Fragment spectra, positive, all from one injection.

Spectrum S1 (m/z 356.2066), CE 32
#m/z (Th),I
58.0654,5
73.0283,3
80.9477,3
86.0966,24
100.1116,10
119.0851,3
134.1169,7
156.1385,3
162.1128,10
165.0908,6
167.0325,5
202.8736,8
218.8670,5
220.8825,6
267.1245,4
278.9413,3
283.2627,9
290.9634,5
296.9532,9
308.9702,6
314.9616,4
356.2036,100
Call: Fragments with one fitting formula: 162.1128 C7H16NO3+, 156.1385 C9H18NO+, 119.0851 C9H11+, 86.0966 C5H12N+, 73.0283 C3H5O2+, 58.0654 C3H8N+. Formula: undetermined. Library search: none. Eluted at 18.7 min.

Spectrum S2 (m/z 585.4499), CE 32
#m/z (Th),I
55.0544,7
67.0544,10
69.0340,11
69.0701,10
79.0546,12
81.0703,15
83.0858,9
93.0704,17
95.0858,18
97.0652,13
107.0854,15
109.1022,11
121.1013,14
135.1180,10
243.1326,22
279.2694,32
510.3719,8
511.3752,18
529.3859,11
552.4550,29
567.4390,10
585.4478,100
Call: Neutral losses: H2O to 567.4390. Fragments with one fitting formula: 121.1013 C9H13+, 107.0854 C8H11+, 97.0652 C6H9O+, 95.0858 C7H11+, 93.0704 C7H9+, 83.0858 C6H11+, 81.0703 C6H9+, 79.0546 C6H7+, 69.0701 C5H9+, 69.0340 C4H5O+, 67.0544 C5H7+, 55.0544 C4H7+. Formula: undetermined. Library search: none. Eluted at 18.7 min.

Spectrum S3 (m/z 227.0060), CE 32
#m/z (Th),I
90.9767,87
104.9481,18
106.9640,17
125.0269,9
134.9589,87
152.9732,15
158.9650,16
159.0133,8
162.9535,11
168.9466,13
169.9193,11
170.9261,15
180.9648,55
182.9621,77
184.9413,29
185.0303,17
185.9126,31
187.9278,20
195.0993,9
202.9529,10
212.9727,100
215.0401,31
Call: Reads as inorganic or metal-containing ion. The spectrum may be mixed. Eluted at 18.7 min.

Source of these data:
Organism: Homo sapiens
Instrument: Thermo Q Exactive HF-X Orbitrap
Birth outcome: Live birth
Material: seminal plasma
Clinical group: low semen quality
Sample metadata: chromatography: Reversed phase; Acquity UPLC HSS T3 C18 (100 x 2.1mm, 1.8um); seminal quality: LSQ
Project: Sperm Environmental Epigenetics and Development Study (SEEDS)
